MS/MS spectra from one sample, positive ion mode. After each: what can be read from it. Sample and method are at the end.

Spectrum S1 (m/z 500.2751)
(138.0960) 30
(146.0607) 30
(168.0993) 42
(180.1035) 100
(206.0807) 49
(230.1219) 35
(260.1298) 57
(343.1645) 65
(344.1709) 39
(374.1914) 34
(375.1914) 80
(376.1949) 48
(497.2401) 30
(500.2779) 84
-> No confident formula. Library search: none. RT = 5.1 min

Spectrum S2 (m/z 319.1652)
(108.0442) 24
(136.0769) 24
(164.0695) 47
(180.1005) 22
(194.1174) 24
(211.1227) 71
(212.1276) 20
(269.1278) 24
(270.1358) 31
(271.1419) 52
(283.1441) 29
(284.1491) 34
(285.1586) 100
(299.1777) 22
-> Ion C17H23N2O4+, likely [M+H]+ of C17H22N2O4; structure open. A better scan would help confirm this. (p = 0.78). RT = 4.9 min.
Peak assignments: 108.0442: C6H6NO+; 164.0695: C9H10NO2+; 180.1005: C10H14NO2+; 194.1174: C11H16NO2+; 211.1227: C14H15N2+; 269.1278: C16H17N2O2+ (loss of CH6O2); 271.1419: C16H19N2O2+ (loss of CH4O2); 283.1441: C17H19N2O2+ (loss of 2 H2O)

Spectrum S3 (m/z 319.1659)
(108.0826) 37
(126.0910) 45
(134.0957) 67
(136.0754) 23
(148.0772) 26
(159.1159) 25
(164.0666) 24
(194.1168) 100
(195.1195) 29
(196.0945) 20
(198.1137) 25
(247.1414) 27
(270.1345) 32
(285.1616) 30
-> Ion C17H23N2O4+, likely [M+H]+ of C17H22N2O4; structure open. A better scan would help confirm this. (p = 0.76). RT = 5.0 min.
Peak assignments: 126.0910: C7H12NO+; 134.0957: C9H12N+; 136.0754: C8H10NO+; 159.1159: C12H15+; 194.1168: C11H16NO2+; 247.1414: C14H19N2O2+ (loss of C3H4O2)

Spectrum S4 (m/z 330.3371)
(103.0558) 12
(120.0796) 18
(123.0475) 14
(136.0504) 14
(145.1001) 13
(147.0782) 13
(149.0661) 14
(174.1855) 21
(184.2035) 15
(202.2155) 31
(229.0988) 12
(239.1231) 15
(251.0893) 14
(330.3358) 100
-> Tentative composition C20H44NO2+. Much of the strong signal is not assigned to this ion. RT = 5.0 min

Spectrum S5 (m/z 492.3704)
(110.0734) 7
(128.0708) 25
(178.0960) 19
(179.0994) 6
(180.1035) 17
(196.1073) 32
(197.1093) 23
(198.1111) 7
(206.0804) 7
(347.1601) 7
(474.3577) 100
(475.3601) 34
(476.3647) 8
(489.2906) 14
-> Tentative composition C29H50NO5+. (p = 0.61). RT = 5.0 min.
Peak assignments: 128.0708: C6H10NO2+; 206.0804: C11H12NO3+; 474.3577: C29H48NO4+ (loss of H2O)

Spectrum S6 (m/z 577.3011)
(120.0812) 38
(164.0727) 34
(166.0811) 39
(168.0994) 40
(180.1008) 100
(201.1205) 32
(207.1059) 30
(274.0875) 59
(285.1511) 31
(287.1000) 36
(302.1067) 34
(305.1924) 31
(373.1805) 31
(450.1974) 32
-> Low-mass fragments fit 120.0812 C8H10N+. Commonly read as 120.0812 (phenylalanine immonium), though other structures fit. No confident formula. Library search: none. RT = 5.1 min

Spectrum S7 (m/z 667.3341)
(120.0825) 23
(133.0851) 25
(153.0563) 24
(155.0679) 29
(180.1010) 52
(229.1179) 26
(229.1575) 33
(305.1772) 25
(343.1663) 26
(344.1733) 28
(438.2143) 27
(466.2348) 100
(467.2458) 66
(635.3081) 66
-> Losses from the precursor: CH4O to 635.3081. No confident formula. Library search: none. RT = 4.9 min

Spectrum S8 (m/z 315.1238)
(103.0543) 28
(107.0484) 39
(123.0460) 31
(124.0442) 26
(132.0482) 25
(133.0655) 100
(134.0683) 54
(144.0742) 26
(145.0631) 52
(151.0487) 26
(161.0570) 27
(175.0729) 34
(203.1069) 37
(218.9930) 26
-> Ion C18H19O5+, likely [M+H]+ of C18H18O5; structure open. Much of the strong signal is not assigned to this ion. RT = 5.0 min

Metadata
Listed for the study as a whole: Homo sapiens, Rattus norvegicus
MS platform: maXis
Preparation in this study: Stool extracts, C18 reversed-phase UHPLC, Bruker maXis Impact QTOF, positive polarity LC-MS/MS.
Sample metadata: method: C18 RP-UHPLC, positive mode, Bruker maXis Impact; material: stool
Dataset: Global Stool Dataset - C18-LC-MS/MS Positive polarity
Keywords: Stool
Repository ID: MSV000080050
